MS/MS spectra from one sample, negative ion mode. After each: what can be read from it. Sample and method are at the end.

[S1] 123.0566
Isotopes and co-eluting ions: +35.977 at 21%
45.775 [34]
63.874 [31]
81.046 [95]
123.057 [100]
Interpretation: Ion C6H7N2O-, likely [M-H]- of C6H8N2O; structure open. A better scan would help confirm this. Observed at 0.2 min. Energy setting: 77.
Fragment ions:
123.057 C6H7N2O- precursor
81.046 C4H5N2- (C2H2O lost)

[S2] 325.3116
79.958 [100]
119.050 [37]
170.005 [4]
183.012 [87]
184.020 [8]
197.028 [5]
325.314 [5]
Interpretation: Ion formula probably C21H41O2-. The spectrum may be mixed. Observed at 0.7 min. Energy setting: 77.

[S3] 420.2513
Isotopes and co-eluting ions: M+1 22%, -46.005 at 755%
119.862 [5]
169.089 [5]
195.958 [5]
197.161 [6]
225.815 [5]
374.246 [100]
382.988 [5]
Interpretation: Ion formula probably C22H34N3O5-. This ion alone may not settle the call. Observed at 0.8 min. Energy setting: 77.
Fragment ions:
374.246 C21H32N3O3- (CH2O2 lost)

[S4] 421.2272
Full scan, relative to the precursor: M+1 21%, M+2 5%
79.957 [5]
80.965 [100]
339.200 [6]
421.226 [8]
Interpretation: Ion C20H37O7S-, likely [M-H]- of C20H38O7S; structure open. Observed at 0.8 min. Energy setting: 77.
Chance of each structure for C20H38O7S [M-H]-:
Docusate, CCCCC(CC)COC(=O)CC(C(=O)OCC(CC)CCCC)S(=O)(=O)O, p=22%
1,4-dioctoxy-1,4-dioxobutane-2-sulfonic acid, CCCCCCCCOC(=O)CC(C(=O)OCCCCCCCC)S(=O)(=O)O, p=6%
none of these, p=72%
Fragment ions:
421.226 C20H37O7S- precursor
339.200 C19H31O3S- (CH6O4 lost)
80.965 HO3S-

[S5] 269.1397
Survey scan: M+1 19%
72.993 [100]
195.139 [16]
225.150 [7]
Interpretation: Tentatively O=C(O)C(O)C(C(=O)O)C12CCCCC1CCCC2 (C14H22O5, [M-H]-). Observed at 0.9 min. Energy setting: 77.
Chance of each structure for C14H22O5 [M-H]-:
O=C(O)C(O)C(C(=O)O)C12CCCCC1CCCC2, p=51%
O=C(O)C(O)C(C(=O)O)C1CCCC2CCCCC21, p=5%
none of these, p=44%
Fragment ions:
225.150 C13H21O3- (CO2 lost)
195.139 C12H19O2- (C2H2O3 lost)
72.993 C2HO3- (C12H20O2 lost)

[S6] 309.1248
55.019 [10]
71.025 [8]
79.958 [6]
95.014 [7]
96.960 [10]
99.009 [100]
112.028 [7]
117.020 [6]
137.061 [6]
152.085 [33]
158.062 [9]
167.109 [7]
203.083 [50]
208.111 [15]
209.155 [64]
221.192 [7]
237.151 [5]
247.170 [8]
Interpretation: Ion C18H17N2O3-, likely [M-H]- of C18H18N2O3; structure open. The spectrum may be mixed. Observed at 0.9 min. Energy setting: 77.
Chance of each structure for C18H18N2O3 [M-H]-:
O=C(O)CCC(=O)NN1c2ccccc2CCc2ccccc21, p=15%
cyclo(L-Tyr-Phe), O=C1NC(Cc2ccc(O)cc2)C(=O)NC1Cc1ccccc1, p=7%
1-benzyl-3-[(4-hydroxyphenyl)methyl]piperazine-2,5-dione, O=C1CN(Cc2ccccc2)C(=O)C(Cc2ccc(O)cc2)N1, p=7%
4-[(9-ethylcarbazol-3-yl)amino]-4-oxobutanoic acid, CCn1c2ccccc2c2cc(NC(=O)CCC(=O)O)ccc21, p=5%
O=C(O)C1CC(=O)N(c2ccc(CCc3ccccn3)cc2)C1, p=3%
none of these, p=63%
Fragment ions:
203.083 C11H11N2O2- (C7H6O lost)
158.062 C10H8NO- (C8H9NO2 lost)
152.085 C9H12O2-•
137.061 C8H9O2- (C10H8N2O lost)
99.009 C4H3O3-
95.014 C5H3O2-
71.025 C2H3N2O-
55.019 C3H3O-

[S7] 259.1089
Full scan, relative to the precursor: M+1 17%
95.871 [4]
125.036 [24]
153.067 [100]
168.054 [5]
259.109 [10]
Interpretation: Tentatively cyclo(tyrosyl-prolyl), O=C1NC(Cc2ccc(O)cc2)C(=O)N2CCCC12 or a related isomer (C14H16N2O3, [M-H]-). Observed at 0.9 min. Energy setting: 77.
Chance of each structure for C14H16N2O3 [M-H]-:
cyclo(tyrosyl-prolyl), O=C1NC(Cc2ccc(O)cc2)C(=O)N2CCCC12, p=66%
none of these, p=34%
Fragment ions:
259.109 C14H15N2O3- precursor
153.067 C7H9N2O2- (C7H6O lost)
125.036 C5H5N2O2- (C9H10O lost)

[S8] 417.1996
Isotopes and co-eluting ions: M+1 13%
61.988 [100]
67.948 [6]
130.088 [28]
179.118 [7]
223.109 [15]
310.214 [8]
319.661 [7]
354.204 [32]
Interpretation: Tentative formulas, best first: C17H29N4O8- 0.80. If C17H29N4O8-: fragments: 310.214 C16H28N3O3-, 223.109 C11H15N2O3-, 130.088 C6H12NO2-. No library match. Observed at 1.0 min. Energy setting: 77.

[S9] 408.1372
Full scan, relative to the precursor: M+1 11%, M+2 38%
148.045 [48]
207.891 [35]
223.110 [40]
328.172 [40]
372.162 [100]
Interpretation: Composition C16H27ClN3O5S-; not identified further. This ion alone may not settle the call. Observed at 1.0 min. Energy setting: 77.

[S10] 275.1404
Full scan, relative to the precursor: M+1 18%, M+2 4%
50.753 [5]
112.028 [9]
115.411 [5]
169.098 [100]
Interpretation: Likely Cyclo(Tyr-Leu), CC(C)CC1NC(=O)C(Cc2ccc(O)cc2)NC1=O or a close isomer (C15H20N2O3, [M-H]-). Likely class: Carboxylic acids and derivatives. Observed at 1.0 min. Energy setting: 77.
Chance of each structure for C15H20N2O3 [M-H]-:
Cyclo(Tyr-Leu), CC(C)CC1NC(=O)C(Cc2ccc(O)cc2)NC1=O, p=44%
CCC(C)C1NC(=O)C(Cc2ccc(O)cc2)NC1=O, p=9%
none of these, p=47%
Fragment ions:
169.098 C8H13N2O2- (C7H6O lost)

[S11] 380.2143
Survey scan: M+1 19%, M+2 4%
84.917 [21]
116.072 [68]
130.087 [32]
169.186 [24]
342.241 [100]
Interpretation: Ion C17H33ClN3O4-, likely [M+Cl]- of C17H33N3O4; structure open. The selected precursor is its M+2 isotope peak. Observed at 1.0 min. Energy setting: 77.

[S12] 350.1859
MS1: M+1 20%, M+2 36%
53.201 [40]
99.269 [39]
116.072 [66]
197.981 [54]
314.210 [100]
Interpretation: Ion formula probably C15H29ClN3O4-. This ion alone may not settle the call. Observed at 1.0 min. Energy setting: 77.

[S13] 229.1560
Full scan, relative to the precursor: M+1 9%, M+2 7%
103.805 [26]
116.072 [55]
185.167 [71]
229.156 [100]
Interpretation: Ion C11H21N2O3-, likely [M-H]- of C11H22N2O3; structure open. Likely class: Carboxylic acids and derivatives. Observed at 1.7 min. Energy setting: 77.
Chance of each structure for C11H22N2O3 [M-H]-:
Leucylvaline, CC(C)CC(N)C(=O)NC(C(=O)O)C(C)C, p=27%
H-Ile-Val-OH, CCC(C)C(N)C(=O)NC(C(=O)O)C(C)C, p=12%
none of these, p=61%
Fragment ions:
229.156 C11H21N2O3- precursor
185.167 C10H21N2O- (CO2 lost)
116.072 C5H10NO2- (C6H11NO lost)

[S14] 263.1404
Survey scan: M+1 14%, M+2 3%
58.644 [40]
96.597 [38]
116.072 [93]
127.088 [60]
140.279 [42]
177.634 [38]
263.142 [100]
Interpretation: Ion C14H19N2O3-, likely [M-H]- of C14H20N2O3; structure open. Observed at 2.1 min. Energy setting: 77.

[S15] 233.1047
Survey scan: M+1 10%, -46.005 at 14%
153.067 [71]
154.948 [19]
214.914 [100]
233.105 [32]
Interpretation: Composition C11H13N4O2-; not identified further. Observed at 2.3 min. Energy setting: 77.

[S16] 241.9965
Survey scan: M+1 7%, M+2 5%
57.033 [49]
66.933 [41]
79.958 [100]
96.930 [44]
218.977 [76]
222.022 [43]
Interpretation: Reads as inorganic or metal-containing ion. Observed at 2.7 min. Energy setting: 77.

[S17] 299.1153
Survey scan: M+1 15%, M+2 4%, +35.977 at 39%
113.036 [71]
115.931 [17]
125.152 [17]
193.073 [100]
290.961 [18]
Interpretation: Ion formula probably C15H15N4O3-. Observed at 2.8 min. Energy setting: 77.
Fragment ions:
193.073 C8H9N4O2- (C7H6O lost)
113.036 C4H5N2O2- (C11H10N2O lost)

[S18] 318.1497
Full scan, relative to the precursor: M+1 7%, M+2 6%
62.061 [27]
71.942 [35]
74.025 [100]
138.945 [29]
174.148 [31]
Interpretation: Ion formula probably C13H24N3O4S-. Observed at 2.9 min. Energy setting: 77.
Chance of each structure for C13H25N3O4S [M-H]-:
Met-Leu-Gly, CSCCC(N)C(=O)NC(CC(C)C)C(=O)NCC(=O)O, p=30%
Leu-Met-Gly, CSCCC(NC(=O)C(N)CC(C)C)C(=O)NCC(=O)O, p=6%
Ile-Met-Gly, CCC(C)C(N)C(=O)NC(CCSC)C(=O)NCC(=O)O, p=3%
none of these, p=61%
Fragment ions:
74.025 C2H4NO2-
62.061 C2H8NO-

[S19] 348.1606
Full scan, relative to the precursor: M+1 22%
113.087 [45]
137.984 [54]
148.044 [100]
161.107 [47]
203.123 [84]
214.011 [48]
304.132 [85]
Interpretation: Tentatively Thr-Val-Met, CSCCC(NC(=O)C(NC(=O)C(N)C(C)O)C(C)C)C(=O)O or a related isomer (C14H27N3O5S, [M-H]-). A better scan would help confirm this. Observed at 3.3 min. Energy setting: 77.
Chance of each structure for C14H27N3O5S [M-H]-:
Thr-Val-Met, CSCCC(NC(=O)C(NC(=O)C(N)C(C)O)C(C)C)C(=O)O, p=37%
none of these, p=63%
Fragment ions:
203.123 C9H19N2OS- (C5H7NO4 lost)
148.044 C5H10NO2S-

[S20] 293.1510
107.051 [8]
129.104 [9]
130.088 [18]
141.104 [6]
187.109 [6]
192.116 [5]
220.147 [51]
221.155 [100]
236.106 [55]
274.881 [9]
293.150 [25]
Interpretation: Tentative formulas, best first: C15H21N2O4- 0.96. Top candidate: [M-H]- of C15H22N2O4. If C15H21N2O4-: fragments: 221.155 C14H21O2-, 187.109 C8H15N2O3-, 141.104 C7H13N2O-, 130.088 C6H12NO2-, 129.104 C6H13N2O-, 107.051 C7H7O-. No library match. The spectrum may be mixed. Observed at 3.4 min. Energy setting: 77.

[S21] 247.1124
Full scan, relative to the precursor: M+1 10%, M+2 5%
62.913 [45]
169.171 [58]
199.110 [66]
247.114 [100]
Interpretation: Tentatively CSCCC(NC(=O)C(N)C(C)C)C(=O)O or a related isomer (C10H20N2O3S, [M-H]-). Observed at 3.4 min. Energy setting: 77.

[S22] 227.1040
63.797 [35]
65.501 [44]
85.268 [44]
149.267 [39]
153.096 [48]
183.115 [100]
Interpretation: Composition C10H15N2O4-; not identified further. A better scan would help confirm this. The spectrum may be mixed. Observed at 3.7 min. Energy setting: 77.

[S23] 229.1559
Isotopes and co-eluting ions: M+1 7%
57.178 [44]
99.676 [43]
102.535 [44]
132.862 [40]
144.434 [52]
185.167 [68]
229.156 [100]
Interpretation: Ion formula probably C11H21N2O3-. A better scan would help confirm this. Much of the strong signal is not assigned to this ion. Observed at 3.8 min. Energy setting: 77.

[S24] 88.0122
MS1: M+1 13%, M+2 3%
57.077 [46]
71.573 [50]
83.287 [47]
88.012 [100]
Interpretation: Composition C3H3O3-; not identified further. The selected precursor is its M+1 isotope peak. Observed at 4.0 min. Energy setting: 77.

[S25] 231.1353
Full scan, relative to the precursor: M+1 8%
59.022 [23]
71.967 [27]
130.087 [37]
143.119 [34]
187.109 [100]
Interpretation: Tentatively Thr-Ile, CCC(C)C(NC(=O)C(N)C(C)O)C(=O)O or a related isomer (C10H20N2O4, [M-H]-). Likely class: Carboxylic acids and derivatives. Observed at 4.3 min. Energy setting: 77.
Chance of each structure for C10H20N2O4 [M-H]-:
Threonylleucine, CC(C)CC(NC(=O)C(N)C(C)O)C(=O)O, p=30%
Thr-Ile, CCC(C)C(NC(=O)C(N)C(C)O)C(=O)O, p=18%
Ile-Thr, CCC(C)C(N)C(=O)NC(C(=O)O)C(C)O, p=5%
none of these, p=47%
Fragment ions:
187.109 C8H15N2O3- (C2H4O lost)
143.119 C7H15N2O- (C3H4O3 lost)
130.087 C6H12NO2- (C4H7NO2 lost)

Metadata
Organism or sample type: Escherichia coli
Instrument: Thermo Orbitrap Exploris 240
Sample: time: 4 h; strain: clinical isolate; dose: 4x MIC; material: bacterial cell pellet
Study: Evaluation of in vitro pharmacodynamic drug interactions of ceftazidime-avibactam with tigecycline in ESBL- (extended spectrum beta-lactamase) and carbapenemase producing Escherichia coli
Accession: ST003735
